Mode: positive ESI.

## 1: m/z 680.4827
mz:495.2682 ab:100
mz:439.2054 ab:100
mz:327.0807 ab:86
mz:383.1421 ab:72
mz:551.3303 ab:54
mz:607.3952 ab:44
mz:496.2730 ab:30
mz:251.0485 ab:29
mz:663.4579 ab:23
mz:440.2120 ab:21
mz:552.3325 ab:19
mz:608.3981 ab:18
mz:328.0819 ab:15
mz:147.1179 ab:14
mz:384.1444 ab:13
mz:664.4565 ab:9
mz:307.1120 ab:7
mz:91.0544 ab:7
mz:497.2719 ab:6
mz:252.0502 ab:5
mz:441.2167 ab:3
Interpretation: [M+NH4]+ of C42H63O4P, probably Tris(2,4-di-tert-butylphenyl)phosphate, CC(C)(C)c1ccc(OP(=O)(Oc2ccc(C(C)(C)C)cc2C(C)(C)C)Oc2ccc(C(C)(C)C)cc2C(C)(C)C)c(C(C)(C)C)c1. Confidence 0.71. RT = 427 s.
Candidates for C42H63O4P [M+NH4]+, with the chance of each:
Tris(2,4-di-tert-butylphenyl)phosphate, CC(C)(C)c1ccc(OP(=O)(Oc2ccc(C(C)(C)C)cc2C(C)(C)C)Oc2ccc(C(C)(C)C)cc2C(C)(C)C)c(C(C)(C)C)c1: 0.71
something else: 0.29
Peak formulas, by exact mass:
91.0544 C7H7+
147.1179 C11H15+
383.1421 C22H24O4P+
439.2054 C26H32O4P+
495.2682 C30H40O4P+
551.3303 C34H48O4P+
607.3952 C38H56O4P+ loss of C4H11N
663.4579 C42H64O4P+ loss of NH3

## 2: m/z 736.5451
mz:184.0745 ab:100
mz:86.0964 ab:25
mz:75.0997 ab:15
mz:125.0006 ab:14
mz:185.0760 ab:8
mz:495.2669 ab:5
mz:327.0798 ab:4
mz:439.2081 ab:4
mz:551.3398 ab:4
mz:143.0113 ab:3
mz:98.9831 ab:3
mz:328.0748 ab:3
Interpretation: A weak lead: PC 31:0;O, C39H78NO9P, [M+H]+. Confidence 0.63. RT = 425 s.
Peak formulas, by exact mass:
86.0964 C5H12N+
439.2081 C19H36O9P+
495.2669 C23H44O9P+

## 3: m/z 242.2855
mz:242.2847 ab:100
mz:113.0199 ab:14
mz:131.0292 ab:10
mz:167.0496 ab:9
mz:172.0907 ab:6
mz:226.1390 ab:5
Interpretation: Best ion formula, uncertain: C16H36N+. RT = 453 s

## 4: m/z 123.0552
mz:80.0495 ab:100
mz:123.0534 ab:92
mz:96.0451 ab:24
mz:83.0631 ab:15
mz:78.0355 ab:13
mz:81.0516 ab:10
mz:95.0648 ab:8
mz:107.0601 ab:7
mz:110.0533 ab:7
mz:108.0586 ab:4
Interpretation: Formula candidates: C6H7N2O+, score 0.83. Top candidate: [M+H]+ of C6H6N2O. If C6H7N2O+: peaks explained: 96.0451 C5H6NO+, 80.0495 C5H6N+, 78.0355 C5H4N+. Mass differences fit HCN to 96.0451, HNCO to 80.0495. RT = 442 s

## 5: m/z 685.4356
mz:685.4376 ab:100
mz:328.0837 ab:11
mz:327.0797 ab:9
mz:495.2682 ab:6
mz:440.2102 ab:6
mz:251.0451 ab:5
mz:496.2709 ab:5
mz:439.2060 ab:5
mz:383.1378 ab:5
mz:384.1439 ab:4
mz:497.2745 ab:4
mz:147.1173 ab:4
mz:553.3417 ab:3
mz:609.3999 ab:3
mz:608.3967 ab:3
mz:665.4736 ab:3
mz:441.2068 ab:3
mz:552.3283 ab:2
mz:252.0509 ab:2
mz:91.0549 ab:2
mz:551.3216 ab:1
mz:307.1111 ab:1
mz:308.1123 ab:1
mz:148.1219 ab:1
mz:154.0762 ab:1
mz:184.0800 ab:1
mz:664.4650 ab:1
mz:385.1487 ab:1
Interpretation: [M+Na]+ of C42H63O4P, probably Tris(2,4-di-tert-butylphenyl)phosphate, CC(C)(C)c1ccc(OP(=O)(Oc2ccc(C(C)(C)C)cc2C(C)(C)C)Oc2ccc(C(C)(C)C)cc2C(C)(C)C)c(C(C)(C)C)c1. Another ion of the same compound would help confirm this. Confidence 0.73. RT = 426 s.
Peak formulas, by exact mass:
91.0549 C7H7+
147.1173 C11H15+
439.2060 C26H32O4P+
497.2745 C28H43NaO4P+
551.3216 C32H49NaO4P+
685.4376 C42H63NaO4P+ (precursor)

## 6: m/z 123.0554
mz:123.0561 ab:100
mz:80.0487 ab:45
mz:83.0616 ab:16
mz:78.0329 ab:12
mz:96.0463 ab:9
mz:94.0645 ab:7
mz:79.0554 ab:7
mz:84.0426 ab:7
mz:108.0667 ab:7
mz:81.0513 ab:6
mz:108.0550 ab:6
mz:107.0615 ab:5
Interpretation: [M+H]+ of C6H6N2O, probably Nicotinamide, NC(=O)c1cccnc1. Likely class: Pyridines and derivatives. Confidence 0.82. RT = 438 s.
Candidates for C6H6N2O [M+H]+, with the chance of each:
Nicotinamide, NC(=O)c1cccnc1: 0.82
something else: 0.18
Peak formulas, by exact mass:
78.0329 C5H4N+ loss of CH3NO
80.0487 C5H6N+ loss of HNCO
84.0426 C4H6NO+ loss of C2HN
123.0561 C6H7N2O+ (precursor)

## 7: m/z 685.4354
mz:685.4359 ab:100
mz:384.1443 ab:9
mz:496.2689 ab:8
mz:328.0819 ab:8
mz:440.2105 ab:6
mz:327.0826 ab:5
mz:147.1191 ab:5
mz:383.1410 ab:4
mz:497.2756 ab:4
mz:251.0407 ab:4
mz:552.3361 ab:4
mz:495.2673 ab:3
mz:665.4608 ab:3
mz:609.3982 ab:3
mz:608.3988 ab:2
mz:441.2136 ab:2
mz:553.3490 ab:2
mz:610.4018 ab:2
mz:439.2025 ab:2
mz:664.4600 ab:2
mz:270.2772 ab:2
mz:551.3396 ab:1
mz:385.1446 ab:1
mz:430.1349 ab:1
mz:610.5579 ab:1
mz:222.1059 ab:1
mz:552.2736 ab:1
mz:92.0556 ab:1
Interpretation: [M+Na]+ of C42H63O4P, probably Tris(2,4-di-tert-butylphenyl)phosphate, CC(C)(C)c1ccc(OP(=O)(Oc2ccc(C(C)(C)C)cc2C(C)(C)C)Oc2ccc(C(C)(C)C)cc2C(C)(C)C)c(C(C)(C)C)c1. Confidence 0.73. RT = 424 s.
Candidates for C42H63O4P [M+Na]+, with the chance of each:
Tris(2,4-di-tert-butylphenyl)phosphate, CC(C)(C)c1ccc(OP(=O)(Oc2ccc(C(C)(C)C)cc2C(C)(C)C)Oc2ccc(C(C)(C)C)cc2C(C)(C)C)c(C(C)(C)C)c1: 0.73
something else: 0.27

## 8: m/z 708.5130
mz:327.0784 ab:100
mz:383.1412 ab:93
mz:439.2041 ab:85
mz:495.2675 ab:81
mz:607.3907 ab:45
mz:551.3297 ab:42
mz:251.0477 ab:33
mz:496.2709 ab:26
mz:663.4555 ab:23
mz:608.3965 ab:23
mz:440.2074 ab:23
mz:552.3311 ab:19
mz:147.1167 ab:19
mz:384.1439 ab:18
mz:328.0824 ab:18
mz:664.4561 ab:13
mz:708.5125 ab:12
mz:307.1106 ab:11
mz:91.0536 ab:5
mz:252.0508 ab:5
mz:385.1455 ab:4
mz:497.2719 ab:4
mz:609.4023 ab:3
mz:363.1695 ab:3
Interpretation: Formula candidates: C37H75NO9P+, score 0.12. Mass differences fit C2H7N to 663.4555. RT = 423 s

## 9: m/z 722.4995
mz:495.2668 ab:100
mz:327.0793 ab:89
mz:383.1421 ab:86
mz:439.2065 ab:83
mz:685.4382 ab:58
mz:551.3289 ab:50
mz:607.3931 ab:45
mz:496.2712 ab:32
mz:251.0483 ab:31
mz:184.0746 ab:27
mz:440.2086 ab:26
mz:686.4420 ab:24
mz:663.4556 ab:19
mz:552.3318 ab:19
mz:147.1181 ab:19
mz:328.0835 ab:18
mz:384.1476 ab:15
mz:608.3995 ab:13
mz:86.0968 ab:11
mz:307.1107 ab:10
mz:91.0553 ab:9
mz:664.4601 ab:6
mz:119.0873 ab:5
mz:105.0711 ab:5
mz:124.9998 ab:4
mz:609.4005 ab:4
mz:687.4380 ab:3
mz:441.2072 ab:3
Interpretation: Best ion formula, uncertain: C37H73NO10P+. A better scan would help confirm this. RT = 429 s

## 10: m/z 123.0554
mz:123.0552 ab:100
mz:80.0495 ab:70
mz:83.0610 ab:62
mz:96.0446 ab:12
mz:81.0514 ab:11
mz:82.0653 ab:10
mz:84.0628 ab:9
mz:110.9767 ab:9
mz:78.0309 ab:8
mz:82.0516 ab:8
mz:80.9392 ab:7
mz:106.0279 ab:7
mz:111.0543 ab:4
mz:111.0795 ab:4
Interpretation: [M+H]+ of C6H6N2O, probably Nicotinamide, NC(=O)c1cccnc1. Confidence 0.85. RT = 441 s.
Candidates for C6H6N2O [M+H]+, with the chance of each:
Nicotinamide, NC(=O)c1cccnc1: 0.85
Isonicotinamide, NC(=O)c1ccncc1: 0.06
something else: 0.09
Peak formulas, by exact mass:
80.0495 C5H6N+ loss of HNCO
96.0446 C5H6NO+ loss of HCN
106.0279 C6H4NO+ loss of NH3
123.0552 C6H7N2O+ (precursor)

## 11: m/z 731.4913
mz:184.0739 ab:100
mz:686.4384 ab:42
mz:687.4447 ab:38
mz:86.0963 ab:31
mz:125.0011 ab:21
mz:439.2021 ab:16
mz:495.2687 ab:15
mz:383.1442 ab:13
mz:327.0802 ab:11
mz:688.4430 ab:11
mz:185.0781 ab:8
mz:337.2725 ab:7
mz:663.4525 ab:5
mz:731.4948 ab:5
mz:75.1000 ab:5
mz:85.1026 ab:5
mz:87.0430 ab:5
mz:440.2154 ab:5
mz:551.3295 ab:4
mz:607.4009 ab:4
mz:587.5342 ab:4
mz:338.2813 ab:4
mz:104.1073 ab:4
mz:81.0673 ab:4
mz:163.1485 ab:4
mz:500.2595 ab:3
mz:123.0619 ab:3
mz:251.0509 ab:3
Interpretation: Mass differences fit C2H7N to 686.4384. Fragments with one fitting formula: 86.0963 C5H12N+. RT = 432 s

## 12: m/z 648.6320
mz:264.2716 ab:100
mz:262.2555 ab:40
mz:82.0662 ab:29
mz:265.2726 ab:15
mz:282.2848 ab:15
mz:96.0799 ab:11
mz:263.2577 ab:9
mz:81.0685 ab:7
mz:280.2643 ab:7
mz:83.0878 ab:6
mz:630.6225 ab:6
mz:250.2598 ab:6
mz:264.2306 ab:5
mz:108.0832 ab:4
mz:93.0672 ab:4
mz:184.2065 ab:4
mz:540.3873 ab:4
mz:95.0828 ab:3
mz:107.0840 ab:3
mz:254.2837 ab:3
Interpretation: Ion formula C42H82NO3+; adduct and structure open. Much of the strong signal is not assigned to this ion. RT = 447 s

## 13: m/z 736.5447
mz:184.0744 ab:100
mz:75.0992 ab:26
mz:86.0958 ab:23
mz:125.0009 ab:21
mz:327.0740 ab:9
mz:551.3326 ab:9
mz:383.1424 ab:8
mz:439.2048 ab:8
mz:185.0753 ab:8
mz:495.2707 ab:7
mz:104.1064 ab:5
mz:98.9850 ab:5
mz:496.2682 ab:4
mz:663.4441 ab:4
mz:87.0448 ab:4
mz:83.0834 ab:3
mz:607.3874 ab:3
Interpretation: A weak lead: PC 31:0;O, C39H78NO9P, [M+H]+. Confidence 0.61. RT = 429 s.
Peak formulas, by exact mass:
86.0958 C5H12N+
98.9850 H4O4P+
104.1064 C5H14NO+
439.2048 C19H36O9P+
495.2707 C23H44O9P+
496.2682 C22H43NO9P+
551.3326 C27H52O9P+

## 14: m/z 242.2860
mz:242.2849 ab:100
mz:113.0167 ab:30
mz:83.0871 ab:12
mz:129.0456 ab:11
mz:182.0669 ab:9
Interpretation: Ion formula C16H36N+; adduct and structure open. A better scan would help confirm this. RT = 455 s

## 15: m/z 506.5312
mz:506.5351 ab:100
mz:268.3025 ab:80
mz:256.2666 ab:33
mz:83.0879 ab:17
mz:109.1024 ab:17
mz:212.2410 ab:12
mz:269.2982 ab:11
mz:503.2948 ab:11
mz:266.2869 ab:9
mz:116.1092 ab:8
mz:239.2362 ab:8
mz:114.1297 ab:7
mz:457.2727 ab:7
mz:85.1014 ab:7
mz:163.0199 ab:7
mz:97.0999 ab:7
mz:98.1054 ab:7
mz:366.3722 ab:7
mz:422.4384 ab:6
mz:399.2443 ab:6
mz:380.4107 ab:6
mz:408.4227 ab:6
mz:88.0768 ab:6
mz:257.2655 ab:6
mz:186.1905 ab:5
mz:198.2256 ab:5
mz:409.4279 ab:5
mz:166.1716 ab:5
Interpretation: C34H68NO+; most likely C34H67NO as [M+H]+. No structure assigned. Confidence 0.72. RT = 428 s.
Candidates, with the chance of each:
N-[(Z)-octadec-9-enyl]hexadecanamide, CCCCCCCCC=CCCCCCCCCNC(=O)CCCCCCCCCCCCCCC as [M+H]+: 0.43
N-octadec-1-enylhexadecanamide, CCCCCCCCCCCCCCCCC=CNC(=O)CCCCCCCCCCCCCCC as [M+H]+: 0.04
N-[(2S,3R)-3-hydroxyoctadecan-2-yl]hexadecanamide, CCCCCCCCCCCCCCCC(=O)NC(C)C(O)CCCCCCCCCCCCCCC as [M+H-H2O]+: 0.03
something else: 0.50
Peak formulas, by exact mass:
85.1014 C6H13+
88.0768 C4H10NO+
97.0999 C7H13+
109.1024 C8H13+
239.2362 C16H31O+
266.2869 C18H36N+
268.3025 C18H38N+
366.3722 C24H48NO+
408.4227 C27H54NO+ loss of C7H14
422.4384 C28H56NO+ loss of C6H12
506.5351 C34H68NO+ (precursor)

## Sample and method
Organism or sample type: Mus musculus
Mass spectrometer: maXis
Sample: material: heart tissue; health: uninfected control
Data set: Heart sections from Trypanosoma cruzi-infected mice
